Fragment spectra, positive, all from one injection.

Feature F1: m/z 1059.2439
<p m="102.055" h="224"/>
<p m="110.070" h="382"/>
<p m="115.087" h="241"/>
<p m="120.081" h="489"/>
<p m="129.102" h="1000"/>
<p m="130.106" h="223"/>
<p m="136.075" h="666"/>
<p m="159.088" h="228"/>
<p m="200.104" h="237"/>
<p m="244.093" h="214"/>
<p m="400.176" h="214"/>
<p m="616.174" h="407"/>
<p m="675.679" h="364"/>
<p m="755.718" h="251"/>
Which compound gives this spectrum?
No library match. Formula: undetermined. Small ions: 115.087 C5H11N2O+, 102.055 C4H8NO2+. RT 7.5 min.

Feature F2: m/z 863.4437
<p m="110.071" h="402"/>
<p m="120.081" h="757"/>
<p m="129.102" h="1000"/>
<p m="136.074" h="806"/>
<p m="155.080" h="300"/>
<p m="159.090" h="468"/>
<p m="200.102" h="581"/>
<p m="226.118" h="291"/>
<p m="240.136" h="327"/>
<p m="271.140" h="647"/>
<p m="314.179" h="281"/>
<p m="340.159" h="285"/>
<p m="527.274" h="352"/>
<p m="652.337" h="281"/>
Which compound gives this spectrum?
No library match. Formula: undetermined. RT 7.6 min.

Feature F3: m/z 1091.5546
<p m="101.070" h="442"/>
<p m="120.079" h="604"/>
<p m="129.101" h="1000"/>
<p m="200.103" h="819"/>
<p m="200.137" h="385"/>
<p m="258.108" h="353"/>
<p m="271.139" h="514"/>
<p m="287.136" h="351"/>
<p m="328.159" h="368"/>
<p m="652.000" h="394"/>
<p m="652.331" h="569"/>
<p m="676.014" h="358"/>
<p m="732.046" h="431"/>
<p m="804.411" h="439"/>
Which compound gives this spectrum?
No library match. Formula: undetermined. Small ions: 101.070 C4H9N2O+. RT 7.7 min.

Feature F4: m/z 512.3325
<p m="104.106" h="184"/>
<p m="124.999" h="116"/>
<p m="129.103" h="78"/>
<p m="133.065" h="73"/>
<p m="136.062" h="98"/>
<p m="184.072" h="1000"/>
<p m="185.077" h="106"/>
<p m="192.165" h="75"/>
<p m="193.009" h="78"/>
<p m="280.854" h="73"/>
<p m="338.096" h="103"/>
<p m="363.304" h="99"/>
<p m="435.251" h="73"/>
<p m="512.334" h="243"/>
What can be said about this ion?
Best ion formula, uncertain: C24H51NO8P+. Class: Glycerophospholipids. RT 8.1 min.

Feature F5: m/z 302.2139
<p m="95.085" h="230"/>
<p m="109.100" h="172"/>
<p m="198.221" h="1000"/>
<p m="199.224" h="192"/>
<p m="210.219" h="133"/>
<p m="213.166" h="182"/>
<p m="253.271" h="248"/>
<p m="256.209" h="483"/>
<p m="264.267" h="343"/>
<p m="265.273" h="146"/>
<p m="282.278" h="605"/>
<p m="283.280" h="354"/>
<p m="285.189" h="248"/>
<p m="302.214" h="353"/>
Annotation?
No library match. Formula: undetermined. Mass differences fit NH3 to 285.189, CH2O2 to 256.209. RT 8.1 min.

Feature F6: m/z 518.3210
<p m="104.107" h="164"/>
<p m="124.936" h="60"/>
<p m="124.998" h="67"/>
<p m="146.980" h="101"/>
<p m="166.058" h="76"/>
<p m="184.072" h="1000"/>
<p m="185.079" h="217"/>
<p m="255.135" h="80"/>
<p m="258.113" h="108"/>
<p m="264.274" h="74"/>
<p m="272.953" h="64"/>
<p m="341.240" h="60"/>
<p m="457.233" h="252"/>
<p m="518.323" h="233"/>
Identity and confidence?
A weak lead: LPC 18:3, C26H48NO7P, [M+H]+. RT 8.2 min.

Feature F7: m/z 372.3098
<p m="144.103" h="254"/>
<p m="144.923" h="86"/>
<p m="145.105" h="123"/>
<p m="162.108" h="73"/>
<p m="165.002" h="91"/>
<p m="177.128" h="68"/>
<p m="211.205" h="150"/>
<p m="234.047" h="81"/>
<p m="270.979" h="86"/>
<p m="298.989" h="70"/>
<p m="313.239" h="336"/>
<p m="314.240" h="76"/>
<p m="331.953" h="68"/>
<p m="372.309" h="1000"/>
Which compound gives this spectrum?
Best ion formula, uncertain: C21H42NO4+. RT 8.3 min.

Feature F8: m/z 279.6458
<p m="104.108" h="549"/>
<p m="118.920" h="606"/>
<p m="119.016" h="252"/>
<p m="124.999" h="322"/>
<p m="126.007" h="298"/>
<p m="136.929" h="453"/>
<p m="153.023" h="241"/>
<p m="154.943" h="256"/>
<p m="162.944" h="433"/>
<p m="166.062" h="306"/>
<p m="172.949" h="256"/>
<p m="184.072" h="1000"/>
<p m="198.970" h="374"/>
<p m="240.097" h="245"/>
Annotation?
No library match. Formula: undetermined. RT 8.3 min.

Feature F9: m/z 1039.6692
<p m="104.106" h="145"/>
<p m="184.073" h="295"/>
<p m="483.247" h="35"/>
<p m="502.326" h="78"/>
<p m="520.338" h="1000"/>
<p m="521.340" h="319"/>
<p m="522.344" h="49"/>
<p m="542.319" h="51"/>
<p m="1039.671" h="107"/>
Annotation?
Best ion formula, uncertain: C52H101N2O14P2+. Much of the strong signal is not assigned to this ion. RT 8.5 min.

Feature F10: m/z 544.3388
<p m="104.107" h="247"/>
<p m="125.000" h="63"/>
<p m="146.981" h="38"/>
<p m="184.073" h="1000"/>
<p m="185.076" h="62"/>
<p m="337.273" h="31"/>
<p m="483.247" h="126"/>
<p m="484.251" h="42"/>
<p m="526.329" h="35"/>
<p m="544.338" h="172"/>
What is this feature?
Probably LPC 20:4, C28H50NO7P, as [M+H]+. RT 8.5 min.

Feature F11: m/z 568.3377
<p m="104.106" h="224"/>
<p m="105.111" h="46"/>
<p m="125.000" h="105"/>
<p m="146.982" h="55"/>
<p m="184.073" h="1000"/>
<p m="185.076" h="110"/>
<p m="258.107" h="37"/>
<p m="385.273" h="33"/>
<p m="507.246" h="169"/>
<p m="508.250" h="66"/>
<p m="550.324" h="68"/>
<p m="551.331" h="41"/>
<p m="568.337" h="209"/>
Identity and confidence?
Probably LPC 22:6, C30H50NO7P, as [M+H]+. RT 8.6 min.

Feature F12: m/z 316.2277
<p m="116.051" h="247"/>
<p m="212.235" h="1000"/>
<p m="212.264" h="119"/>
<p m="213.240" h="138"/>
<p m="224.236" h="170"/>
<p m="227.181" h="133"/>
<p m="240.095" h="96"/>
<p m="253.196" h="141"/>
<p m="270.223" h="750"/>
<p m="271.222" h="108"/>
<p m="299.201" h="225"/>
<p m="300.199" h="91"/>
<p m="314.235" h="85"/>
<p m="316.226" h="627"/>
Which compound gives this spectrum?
Ion C17H34NO2S+, likely [M+H]+ of C17H33NO2S; structure open. Class: Carboxylic acids and derivatives. This scan alone may not settle the call. RT 8.6 min.
Possible structures for C17H33NO2S [M+H]+ (probability): 2-tridecyl-1,3-thiazolidine-4-carboxylic acid, CCCCCCCCCCCCCC1NC(C(=O)O)CS1 0.48 | other 0.52

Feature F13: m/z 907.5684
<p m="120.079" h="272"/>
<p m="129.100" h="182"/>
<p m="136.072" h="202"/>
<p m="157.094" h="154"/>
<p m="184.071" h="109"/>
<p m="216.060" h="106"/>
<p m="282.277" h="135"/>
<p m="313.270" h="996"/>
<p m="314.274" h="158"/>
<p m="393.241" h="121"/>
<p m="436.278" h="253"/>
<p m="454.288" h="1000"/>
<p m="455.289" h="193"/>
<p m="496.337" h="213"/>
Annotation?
Best ion formula, uncertain: C42H89N2O14P2+. This scan alone may not settle the call. RT 8.6 min.

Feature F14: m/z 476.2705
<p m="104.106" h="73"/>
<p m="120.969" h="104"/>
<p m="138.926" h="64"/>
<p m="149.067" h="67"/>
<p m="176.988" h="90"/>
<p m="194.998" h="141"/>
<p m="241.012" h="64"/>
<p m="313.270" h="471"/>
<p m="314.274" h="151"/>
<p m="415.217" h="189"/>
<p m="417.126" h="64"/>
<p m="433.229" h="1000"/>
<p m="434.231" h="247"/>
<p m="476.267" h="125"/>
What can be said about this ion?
A weak lead: LPE 16:0, C21H44NO7P, [M+Na]+. RT 8.6 min.

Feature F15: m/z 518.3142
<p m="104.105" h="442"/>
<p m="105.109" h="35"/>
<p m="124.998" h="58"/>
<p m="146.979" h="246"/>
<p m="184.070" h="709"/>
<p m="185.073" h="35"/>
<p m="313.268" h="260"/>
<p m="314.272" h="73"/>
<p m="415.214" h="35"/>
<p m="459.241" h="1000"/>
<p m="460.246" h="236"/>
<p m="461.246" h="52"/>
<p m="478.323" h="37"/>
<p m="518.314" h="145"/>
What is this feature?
Composition C24H50NNaO7P+; not identified further. This scan alone may not settle the call. RT 8.7 min.

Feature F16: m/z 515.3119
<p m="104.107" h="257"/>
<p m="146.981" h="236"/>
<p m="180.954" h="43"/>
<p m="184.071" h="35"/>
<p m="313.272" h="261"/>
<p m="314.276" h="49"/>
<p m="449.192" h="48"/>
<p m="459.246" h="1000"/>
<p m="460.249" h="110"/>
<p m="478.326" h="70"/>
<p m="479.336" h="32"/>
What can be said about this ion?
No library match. Formula: undetermined. Mass differences fit C4H8 to 459.246. Small ions: 104.107 C5H14NO+. Often a marker: 104.107 (choline); isomers are possible. RT 8.7 min.

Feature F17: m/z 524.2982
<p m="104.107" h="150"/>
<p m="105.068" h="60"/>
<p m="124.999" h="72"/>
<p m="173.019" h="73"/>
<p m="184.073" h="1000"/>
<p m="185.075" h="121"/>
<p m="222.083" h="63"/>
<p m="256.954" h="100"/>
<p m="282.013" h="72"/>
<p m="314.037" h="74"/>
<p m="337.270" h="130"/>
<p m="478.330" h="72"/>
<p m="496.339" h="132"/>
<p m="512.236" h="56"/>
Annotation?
Best ion formula, uncertain: C24H47NO9P+. Class: Glycerophospholipids. RT 8.7 min.

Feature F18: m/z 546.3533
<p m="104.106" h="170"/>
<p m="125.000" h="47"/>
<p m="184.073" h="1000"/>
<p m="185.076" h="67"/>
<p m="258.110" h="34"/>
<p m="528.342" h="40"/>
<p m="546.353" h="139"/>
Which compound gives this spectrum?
A weak lead: LPC 20:3, C28H52NO7P, [M+H]+. RT 8.8 min.

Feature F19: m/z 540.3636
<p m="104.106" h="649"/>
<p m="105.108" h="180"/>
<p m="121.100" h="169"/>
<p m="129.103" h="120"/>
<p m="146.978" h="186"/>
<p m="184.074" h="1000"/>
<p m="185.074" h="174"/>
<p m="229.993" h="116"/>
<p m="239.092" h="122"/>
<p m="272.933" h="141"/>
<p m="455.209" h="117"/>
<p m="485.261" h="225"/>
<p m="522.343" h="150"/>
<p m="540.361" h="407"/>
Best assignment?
Best ion formula, uncertain: C26H55NO8P+. RT 8.8 min.

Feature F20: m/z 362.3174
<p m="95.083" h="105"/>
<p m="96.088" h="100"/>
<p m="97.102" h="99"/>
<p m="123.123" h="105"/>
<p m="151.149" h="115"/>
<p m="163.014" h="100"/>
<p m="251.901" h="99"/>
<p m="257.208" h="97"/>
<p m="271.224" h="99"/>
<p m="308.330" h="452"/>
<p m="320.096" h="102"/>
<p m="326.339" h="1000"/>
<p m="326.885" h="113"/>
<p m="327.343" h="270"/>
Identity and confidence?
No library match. Formula: undetermined. Mass differences fit HCl to 326.339. Small ions: 151.149 C11H19+, 97.102 C7H13+. RT 8.8 min.

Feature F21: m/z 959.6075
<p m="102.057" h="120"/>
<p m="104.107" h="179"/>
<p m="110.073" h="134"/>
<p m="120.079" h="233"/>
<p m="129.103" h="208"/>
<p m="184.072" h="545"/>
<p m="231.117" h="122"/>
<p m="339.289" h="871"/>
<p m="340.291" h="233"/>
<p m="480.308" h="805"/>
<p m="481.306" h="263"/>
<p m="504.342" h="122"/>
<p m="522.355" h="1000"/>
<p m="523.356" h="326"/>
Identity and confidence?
Best ion formula, uncertain: C46H93N2O14P2+. This scan alone may not settle the call. RT 8.9 min.

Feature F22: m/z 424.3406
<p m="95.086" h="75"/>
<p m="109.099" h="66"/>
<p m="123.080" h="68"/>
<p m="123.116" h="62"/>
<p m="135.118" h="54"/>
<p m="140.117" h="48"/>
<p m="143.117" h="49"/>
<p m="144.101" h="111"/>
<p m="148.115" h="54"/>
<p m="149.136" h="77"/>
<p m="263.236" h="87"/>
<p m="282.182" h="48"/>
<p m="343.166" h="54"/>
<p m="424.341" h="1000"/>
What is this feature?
Composition C25H46NO4+; not identified further. This scan alone may not settle the call. RT 8.9 min.

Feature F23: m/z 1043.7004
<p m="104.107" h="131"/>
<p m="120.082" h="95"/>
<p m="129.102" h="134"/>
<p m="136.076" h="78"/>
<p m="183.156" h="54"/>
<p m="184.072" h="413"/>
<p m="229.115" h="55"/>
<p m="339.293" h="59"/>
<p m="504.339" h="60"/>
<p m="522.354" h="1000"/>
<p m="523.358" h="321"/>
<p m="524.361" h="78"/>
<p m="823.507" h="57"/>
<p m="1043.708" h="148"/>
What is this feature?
Composition C52H105N2O14P2+; not identified further. Another ion of the same compound would help confirm this. Much of the strong signal is not assigned to this ion. RT 8.9 min.

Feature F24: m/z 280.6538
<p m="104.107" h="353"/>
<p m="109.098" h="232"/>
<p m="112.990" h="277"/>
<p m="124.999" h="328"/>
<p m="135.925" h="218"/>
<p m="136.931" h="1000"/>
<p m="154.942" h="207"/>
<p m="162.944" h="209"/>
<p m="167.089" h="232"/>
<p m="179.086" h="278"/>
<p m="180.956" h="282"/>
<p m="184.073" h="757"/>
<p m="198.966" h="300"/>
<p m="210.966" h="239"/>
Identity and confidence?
Likely inorganic or metal-containing ion. This scan alone may not settle the call. RT 8.9 min.

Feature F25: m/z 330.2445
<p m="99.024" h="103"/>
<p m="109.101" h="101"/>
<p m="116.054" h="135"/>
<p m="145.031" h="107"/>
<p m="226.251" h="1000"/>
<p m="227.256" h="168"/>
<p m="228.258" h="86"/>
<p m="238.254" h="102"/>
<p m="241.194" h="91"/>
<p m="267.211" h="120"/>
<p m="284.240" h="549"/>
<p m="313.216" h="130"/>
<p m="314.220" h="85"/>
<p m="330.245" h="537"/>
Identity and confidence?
Best ion formula, uncertain: C18H36NO2S+. This scan alone may not settle the call. RT 9.1 min.

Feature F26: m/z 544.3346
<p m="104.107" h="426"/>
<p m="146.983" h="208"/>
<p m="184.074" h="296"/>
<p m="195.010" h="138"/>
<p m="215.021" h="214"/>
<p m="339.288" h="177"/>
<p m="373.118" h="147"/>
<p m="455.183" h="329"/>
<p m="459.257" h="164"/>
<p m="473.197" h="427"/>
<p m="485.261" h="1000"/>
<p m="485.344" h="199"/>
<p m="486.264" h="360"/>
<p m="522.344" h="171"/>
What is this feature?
Best ion formula, uncertain: C26H52NNaO7P+. This scan alone may not settle the call. RT 9.1 min.

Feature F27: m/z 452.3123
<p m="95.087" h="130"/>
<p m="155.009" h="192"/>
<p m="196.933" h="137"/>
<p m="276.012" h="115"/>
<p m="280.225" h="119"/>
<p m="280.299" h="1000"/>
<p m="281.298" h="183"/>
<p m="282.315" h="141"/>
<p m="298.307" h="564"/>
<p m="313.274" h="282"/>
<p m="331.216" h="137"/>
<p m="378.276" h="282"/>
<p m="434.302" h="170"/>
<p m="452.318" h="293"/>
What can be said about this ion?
Best ion formula, uncertain: C22H47NO6P+. RT 9.1 min.

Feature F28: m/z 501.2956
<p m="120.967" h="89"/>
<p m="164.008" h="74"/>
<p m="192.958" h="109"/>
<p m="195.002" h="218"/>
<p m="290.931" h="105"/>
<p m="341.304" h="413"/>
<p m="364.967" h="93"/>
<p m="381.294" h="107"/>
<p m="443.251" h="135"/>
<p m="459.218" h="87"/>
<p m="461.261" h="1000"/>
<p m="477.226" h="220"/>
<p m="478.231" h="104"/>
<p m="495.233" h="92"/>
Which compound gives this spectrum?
Best ion formula, uncertain: C24H47NaO7P+. Another ion of the same compound would help confirm this. RT 9.4 min.

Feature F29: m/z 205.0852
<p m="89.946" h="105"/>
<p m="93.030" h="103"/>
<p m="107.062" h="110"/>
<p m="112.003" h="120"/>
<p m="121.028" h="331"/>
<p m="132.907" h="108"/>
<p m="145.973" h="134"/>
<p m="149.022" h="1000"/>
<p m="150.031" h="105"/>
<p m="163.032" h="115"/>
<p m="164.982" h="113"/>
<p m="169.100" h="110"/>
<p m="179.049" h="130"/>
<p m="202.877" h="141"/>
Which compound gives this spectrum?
Best ion formula, uncertain: C12H13O3+. RT 9.4 min.

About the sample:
Species: Homo sapiens
Instrument: maXis
Sample: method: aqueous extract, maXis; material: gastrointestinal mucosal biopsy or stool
Title: Human dataset
